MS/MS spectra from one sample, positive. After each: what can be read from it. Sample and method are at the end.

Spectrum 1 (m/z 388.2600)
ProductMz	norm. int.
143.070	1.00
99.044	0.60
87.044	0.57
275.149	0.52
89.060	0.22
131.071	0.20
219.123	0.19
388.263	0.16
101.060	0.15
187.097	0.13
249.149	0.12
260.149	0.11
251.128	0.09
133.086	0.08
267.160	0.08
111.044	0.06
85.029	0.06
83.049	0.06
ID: Formula candidates: C22H34N3O3+ (68% of fragment height). Small ions: 143.070 C7H11O3+, 131.071 C6H11O3+, 111.044 C6H7O2+, 101.060 C5H9O2+, 99.044 C5H7O2+, 89.060 C4H9O2+, 87.044 C4H7O2+, 85.029 C4H5O2+, 83.049 C5H7O+. Commonly read as 89.060 (polyethylene glycol unit), though other structures fit. tR 313 s.

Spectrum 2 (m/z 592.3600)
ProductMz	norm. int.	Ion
89.060	1.00
133.086	0.77
99.081	0.31	C6H11O+
99.044	0.27	C5H7O2+
87.044	0.22	C4H7O2+
177.112	0.20
575.365	0.17
143.107	0.16	C8H15O2+
187.133	0.12	C10H19O3+
81.070	0.12	C6H9+
239.149	0.07	C10H23O6+
131.070	0.05	C6H11O3+
283.175	0.04	C12H27O7+
221.139	0.04
231.160	0.03
113.096	0.03
195.123	0.03
327.202	0.03
ID: Tentative composition C31H50N3O8+. tR 323 s.

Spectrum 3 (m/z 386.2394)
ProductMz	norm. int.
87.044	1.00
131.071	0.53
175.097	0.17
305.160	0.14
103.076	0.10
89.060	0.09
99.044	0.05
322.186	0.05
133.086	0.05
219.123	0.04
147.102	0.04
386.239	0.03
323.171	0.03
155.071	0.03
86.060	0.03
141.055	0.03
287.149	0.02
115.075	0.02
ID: Formula candidates: C16H36NO9+ (97% of fragment height). Small ions: 131.071 C6H11O3+, 103.076 C5H11O2+, 99.044 C5H7O2+, 89.060 C4H9O2+, 87.044 C4H7O2+. tR 325 s.

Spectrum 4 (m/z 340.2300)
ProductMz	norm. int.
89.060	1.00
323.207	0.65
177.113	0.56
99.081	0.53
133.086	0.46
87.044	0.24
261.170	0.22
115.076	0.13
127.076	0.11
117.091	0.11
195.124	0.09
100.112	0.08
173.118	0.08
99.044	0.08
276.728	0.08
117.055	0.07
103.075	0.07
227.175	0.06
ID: Small ions: 127.076 C7H11O2+, 117.091 C6H13O2+, 117.055 C5H9O3+, 115.076 C6H11O2+, 103.075 C5H11O2+, 100.112 C6H14N+, 99.081 C6H11O+, 99.044 C5H7O2+, 89.060 C4H9O2+, 87.044 C4H7O2+. Commonly read as 89.060 (polyethylene glycol unit), though other structures fit. tR 325 s.

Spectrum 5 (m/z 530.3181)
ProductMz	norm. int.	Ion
99.044	1.00	C5H7O2+
89.060	0.19	C4H9O2+
133.086	0.14
177.113	0.04
143.070	0.04
231.123	0.02
513.292	0.02
117.055	0.02
87.044	0.02
ID: [M+NH4]+ of C23H44O12; best candidate, uncertain: C=CC(=O)OCCOCCOCCOCCOCCOCCOCCOCCOCCOCCO. Class: Carboxylic acids and derivatives. tR 329 s.
Possible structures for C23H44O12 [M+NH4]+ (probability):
C=CC(=O)OCCOCCOCCOCCOCCOCCOCCOCCOCCOCCO (0.64)
not listed (0.36)

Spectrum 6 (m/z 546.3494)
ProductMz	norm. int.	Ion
89.060	1.00	C4H9O2+
133.086	0.79
87.044	0.59	C4H7O2+
177.113	0.21
131.070	0.19	C6H11O3+
175.097	0.11	C8H15O4+
85.065	0.10	C5H9O+
173.118	0.10	C9H17O3+
99.044	0.07	C5H7O2+
127.076	0.05	C7H11O2+
103.075	0.05	C5H11O2+
221.139	0.04
327.201	0.04
163.097	0.04
447.347	0.04
107.071	0.03
219.123	0.03
217.145	0.03
ID: Ion C24H52NO12+, likely [M+NH4]+ of C24H48O12; structure open. Class: Organooxygen compounds. tR 332 s.
Possible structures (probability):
C=COCCOCCOCCOCCOCCOCCOCCOCCOCCOCCOCCO as [M+NH4]+ (0.17)
C1COCCOCCOCCOCCOCCOCCOCCOCCOCCOCCOCCO1 as [M+NH4]+ (0.07)
NCCOCCOCCOCCOCCOCCOCCOCCOCCOCCOCCOCCO as [M+H]+ (0.05)
C=CCOCC(O)COCCOCCOCCOCCOCCOCCOCCOCCOCCO as [M+NH4]+ (in silico) (0.03)
not listed (0.68)

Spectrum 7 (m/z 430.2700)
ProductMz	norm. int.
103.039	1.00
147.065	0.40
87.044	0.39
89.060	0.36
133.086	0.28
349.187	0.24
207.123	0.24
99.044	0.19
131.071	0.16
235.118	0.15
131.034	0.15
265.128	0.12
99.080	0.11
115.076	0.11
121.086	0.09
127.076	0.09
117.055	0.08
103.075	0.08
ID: Small ions: 147.065 C6H11O4+, 131.071 C6H11O3+, 131.034 C5H7O4+, 127.076 C7H11O2+, 121.086 C5H13O3+, 117.055 C5H9O3+, 115.076 C6H11O2+, 103.075 C5H11O2+, 103.039 C4H7O3+, 99.080 C6H11O+, 99.044 C5H7O2+, 89.060 C4H9O2+, 87.044 C4H7O2+. Commonly read as 89.060 (polyethylene glycol unit), though other structures fit. tR 334 s.

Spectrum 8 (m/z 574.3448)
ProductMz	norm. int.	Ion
99.044	1.00	C5H7O2+
89.060	0.21	C4H9O2+
133.086	0.15
177.112	0.04
143.071	0.04
117.055	0.03
87.044	0.03
231.123	0.02
161.081	0.01
115.076	0.01
127.076	0.01
ID: [M+NH4]+ of C25H48O13, probably C=CC(=O)OCCOCCOCCOCCOCCOCCOCCOCCOCCOCCOCCO. Class: Carboxylic acids and derivatives. tR 338 s.
Possible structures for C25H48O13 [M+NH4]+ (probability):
C=CC(=O)OCCOCCOCCOCCOCCOCCOCCOCCOCCOCCOCCO (0.74)
not listed (0.26)

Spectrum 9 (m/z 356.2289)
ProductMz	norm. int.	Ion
143.071	1.00	C7H11O3+
275.150	0.74	C13H23O6+ (loss of C2H11NO2)
89.060	0.31	C4H9O2+
133.086	0.15
99.044	0.14	C5H7O2+
87.044	0.11	C4H7O2+
115.075	0.10	C6H11O2+
113.060	0.09	C6H9O2+
117.055	0.05	C5H9O3+
157.086	0.05	C8H13O3+
98.060	0.05	C5H8NO+
127.076	0.04
103.039	0.03
88.076	0.03
182.136	0.03
78.896	0.03
90.064	0.03
127.125	0.03
ID: Tentative composition C15H34NO8+. This ion alone may not settle the call. tR 341 s.

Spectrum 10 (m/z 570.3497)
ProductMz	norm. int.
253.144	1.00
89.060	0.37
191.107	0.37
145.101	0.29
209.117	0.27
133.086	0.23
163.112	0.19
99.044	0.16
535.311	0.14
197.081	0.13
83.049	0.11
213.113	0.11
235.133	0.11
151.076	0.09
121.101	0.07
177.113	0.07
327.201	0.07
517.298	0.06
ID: Formula candidates: C26H52NO12+ (97% of fragment height). The first would be C26H48O12 as [M+NH4]+. Under C26H52NO12+: assigned ions: 535.311 C26H47O11+, 327.201 C14H31O8+, 253.144 C14H21O4+, 235.133 C14H19O3+, 213.113 C11H17O4+, 209.117 C12H17O3+, 197.081 C10H13O4+, 191.107 C12H15O2+, 163.112 C11H15O+, 151.076 C9H11O2+, 145.101 C11H13+, 121.101 C9H13+, 99.044 C5H7O2+, 89.060 C4H9O2+, 83.049 C5H7O+. tR 346 s.

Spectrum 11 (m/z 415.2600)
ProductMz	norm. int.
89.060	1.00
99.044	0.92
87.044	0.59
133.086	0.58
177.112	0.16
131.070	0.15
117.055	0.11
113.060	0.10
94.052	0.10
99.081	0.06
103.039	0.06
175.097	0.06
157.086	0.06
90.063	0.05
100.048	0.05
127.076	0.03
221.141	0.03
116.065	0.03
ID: Small ions: 157.086 C8H13O3+, 131.070 C6H11O3+, 113.060 C6H9O2+, 103.039 C4H7O3+, 99.081 C6H11O+, 99.044 C5H7O2+, 89.060 C4H9O2+, 87.044 C4H7O2+. Commonly read as 89.060 (polyethylene glycol unit), though other structures fit. tR 361 s.

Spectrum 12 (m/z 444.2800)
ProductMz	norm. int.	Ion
363.202	1.00	C17H31O8+ (loss of C2H11NO2)
143.071	0.98	C7H11O3+
89.060	0.48	C4H9O2+
133.086	0.36
113.060	0.25	C6H9O2+
157.086	0.25	C8H13O3+
99.044	0.19	C5H7O2+
87.044	0.14	C4H7O2+
275.149	0.11
103.039	0.11	C4H7O3+
187.097	0.09	C9H15O4+
127.076	0.07	C7H11O2+
115.076	0.07	C6H11O2+
117.055	0.06	C5H9O3+
231.123	0.05	C11H19O5+
177.113	0.04
169.086	0.04	C9H13O3+
99.081	0.04
ID: Ion C19H42NO10+, likely [M+NH4]+ of C19H38O10; structure open. A better scan would help confirm this. tR 365 s.

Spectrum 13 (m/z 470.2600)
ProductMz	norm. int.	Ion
99.044	1.00	C5H7O2+
117.055	0.29	C5H9O3+
89.060	0.19	C4H9O2+
99.081	0.12	C6H11O+
133.086	0.10
435.259	0.08
171.102	0.07	C9H15O3+
87.044	0.06	C4H7O2+
453.272	0.06
161.081	0.06	C7H13O4+
81.070	0.06	C6H9+
143.106	0.05	C8H15O2+
177.113	0.03
259.155	0.03
187.134	0.03
215.129	0.03
143.071	0.02
391.235	0.02
ID: Tentative composition C20H40NO11+. tR 369 s.

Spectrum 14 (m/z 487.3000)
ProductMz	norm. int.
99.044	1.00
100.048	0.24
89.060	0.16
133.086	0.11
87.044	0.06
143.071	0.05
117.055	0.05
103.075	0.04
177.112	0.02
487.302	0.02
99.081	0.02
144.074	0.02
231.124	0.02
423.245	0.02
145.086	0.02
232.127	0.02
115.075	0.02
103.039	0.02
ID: Small ions: 143.071 C7H11O3+, 99.044 C5H7O2+, 89.060 C4H9O2+, 87.044 C4H7O2+. Commonly read as 89.060 (polyethylene glycol unit), though other structures fit. tR 378 s.

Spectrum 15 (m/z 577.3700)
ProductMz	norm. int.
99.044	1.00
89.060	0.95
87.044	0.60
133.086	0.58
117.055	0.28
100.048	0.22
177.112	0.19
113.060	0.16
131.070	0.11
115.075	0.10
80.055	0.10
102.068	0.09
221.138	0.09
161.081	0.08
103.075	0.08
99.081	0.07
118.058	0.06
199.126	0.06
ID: Small ions: 161.081 C7H13O4+, 131.070 C6H11O3+, 117.055 C5H9O3+, 115.075 C6H11O2+, 113.060 C6H9O2+, 103.075 C5H11O2+, 99.081 C6H11O+, 99.044 C5H7O2+, 89.060 C4H9O2+, 87.044 C4H7O2+. Commonly read as 89.060 (polyethylene glycol unit), though other structures fit. tR 379 s.

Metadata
Source given for the study: environmental samples
Mass spectrometer: Q Exactive
Preparation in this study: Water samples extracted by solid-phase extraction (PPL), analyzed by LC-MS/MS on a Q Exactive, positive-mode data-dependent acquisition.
Run details: setting: coral reef, Moorea; extract: solid-phase extraction (PPL); material: reef seawater dissolved organic matter (PPL extract)
Title: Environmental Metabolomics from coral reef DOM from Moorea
